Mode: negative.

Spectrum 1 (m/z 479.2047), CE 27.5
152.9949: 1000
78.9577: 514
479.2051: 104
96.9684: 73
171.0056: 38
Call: Likely formula C21H37O10P ([M-H]-, ion C21H36O10P-).

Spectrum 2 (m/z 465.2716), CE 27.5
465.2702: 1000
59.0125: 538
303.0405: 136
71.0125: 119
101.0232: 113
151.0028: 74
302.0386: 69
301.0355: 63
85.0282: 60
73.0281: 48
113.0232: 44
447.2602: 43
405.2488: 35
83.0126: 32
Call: Tentative formulas, best first: C23H37N4O6-, score 0.30. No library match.

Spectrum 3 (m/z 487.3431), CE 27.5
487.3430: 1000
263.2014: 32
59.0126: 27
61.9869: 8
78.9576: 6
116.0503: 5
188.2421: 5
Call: Ion formula probably C30H47O5-.

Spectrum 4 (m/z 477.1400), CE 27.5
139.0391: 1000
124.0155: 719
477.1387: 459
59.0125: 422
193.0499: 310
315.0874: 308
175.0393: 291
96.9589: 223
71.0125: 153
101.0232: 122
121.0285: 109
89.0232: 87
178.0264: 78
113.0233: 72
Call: Likely formula C23H26O11 ([M-H]-, ion C23H25O11-).

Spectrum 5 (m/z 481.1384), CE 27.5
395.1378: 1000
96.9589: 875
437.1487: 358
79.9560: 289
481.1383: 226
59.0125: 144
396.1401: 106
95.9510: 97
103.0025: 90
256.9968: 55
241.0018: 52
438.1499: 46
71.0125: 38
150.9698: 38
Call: Mass differences fit CO2 to 437.1487, C3H2O3 to 395.1378. Formula: undetermined. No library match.

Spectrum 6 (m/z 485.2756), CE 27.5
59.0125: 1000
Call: Ion formula probably C25H41O9-.

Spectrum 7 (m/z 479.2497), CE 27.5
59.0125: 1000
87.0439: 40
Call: Ion formula probably C22H39O11-.

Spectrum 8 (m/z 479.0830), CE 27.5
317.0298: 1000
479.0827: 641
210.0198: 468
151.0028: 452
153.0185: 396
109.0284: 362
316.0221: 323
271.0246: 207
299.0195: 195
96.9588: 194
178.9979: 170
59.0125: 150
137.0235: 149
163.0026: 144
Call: Mass differences fit C6H10O5 to 317.0298, C6H12O6 to 299.0195. Formula: undetermined. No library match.

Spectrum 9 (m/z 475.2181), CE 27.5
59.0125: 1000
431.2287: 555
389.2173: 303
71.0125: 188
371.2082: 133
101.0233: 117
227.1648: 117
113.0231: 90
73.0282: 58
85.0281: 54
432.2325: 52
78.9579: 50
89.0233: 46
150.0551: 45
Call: Ion formula probably C22H35O11-. The call may need more than this one scan.

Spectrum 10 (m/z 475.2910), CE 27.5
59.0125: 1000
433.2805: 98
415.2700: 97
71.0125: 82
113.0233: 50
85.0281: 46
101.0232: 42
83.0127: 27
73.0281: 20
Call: Likely formula C24H44O9 ([M-H]-, ion C24H43O9-).

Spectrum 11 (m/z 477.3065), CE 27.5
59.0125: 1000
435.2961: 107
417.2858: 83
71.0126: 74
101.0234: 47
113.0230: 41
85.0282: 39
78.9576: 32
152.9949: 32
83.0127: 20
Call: Likely formula C24H46O9 ([M-H]-, ion C24H45O9-).

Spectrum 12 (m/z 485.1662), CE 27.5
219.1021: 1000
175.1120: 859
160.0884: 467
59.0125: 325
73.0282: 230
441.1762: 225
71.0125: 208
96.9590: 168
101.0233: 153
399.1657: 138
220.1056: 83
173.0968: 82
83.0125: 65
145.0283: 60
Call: Mass differences fit CO2 to 441.1762, C3H2O3 to 399.1657. Small ions: 160.0884 C9H10N3-. Formula: undetermined. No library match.

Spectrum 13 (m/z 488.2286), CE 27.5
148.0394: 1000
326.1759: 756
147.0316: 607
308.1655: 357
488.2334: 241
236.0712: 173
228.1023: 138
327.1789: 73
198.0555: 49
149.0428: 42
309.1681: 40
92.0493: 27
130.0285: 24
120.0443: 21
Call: Mass differences fit C6H10O5 to 326.1759, C6H12O6 to 308.1655. Formula: undetermined. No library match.

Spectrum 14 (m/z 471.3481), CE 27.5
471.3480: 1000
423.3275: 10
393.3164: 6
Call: Likely Corosolic acid, CC1CCC2(C(=O)O)CCC3(C)C(=CCC4C5(C)CC(O)C(O)C(C)(C)C5CCC43C)C2C1C or a close isomer (C30H48O4, [M-H]-).
Possible structures for C30H48O4 [M-H]- (probability): Maslinic acid, CC1(C)CCC2(C(=O)O)CCC3(C)C(=CCC4C5(C)CC(O)C(O)C(C)(C)C5CCC43C)C2C1: 30%; Corosolic acid, CC1CCC2(C(=O)O)CCC3(C)C(=CCC4C5(C)CC(O)C(O)C(C)(C)C5CCC43C)C2C1C: 29%; Hederagenin, CC1(C)CCC2(C(=O)O)CCC3(C)C(=CCC4C5(C)CCC(O)C(C)(CO)C5CCC43C)C2C1: 9%; 24-hydroxyursolic acid, CC1CCC2(C(=O)O)CCC3(C)C(=CCC4C5(C)CCC(O)C(C)(CO)C5CCC43C)C2C1C: 4%; Kaneric acid, CC1CCC2(C(=O)O)CCC3(C)C(=CCC4C5(C)C(O)CC(O)C(C)(C)C5CCC43C)C2C1C: 3%; not listed: 25%
Peaks: m/z 471.3480 precursor; m/z 423.3275 C29H43O2- (loss of CH4O2); m/z 393.3164 C28H41O- (loss of C2H6O3)

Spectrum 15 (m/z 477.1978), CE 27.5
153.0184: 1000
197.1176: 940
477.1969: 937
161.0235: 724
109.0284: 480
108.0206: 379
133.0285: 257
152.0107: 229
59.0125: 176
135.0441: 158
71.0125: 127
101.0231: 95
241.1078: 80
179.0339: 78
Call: Ion formula probably C21H33O12-. The call may need more than this one scan.

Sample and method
Study organism: Portulaca oleracea
Acquired on: Q Exactive
Study: Reference metabolome of Portulaca oleracea, several tissues, redundant spectra removed
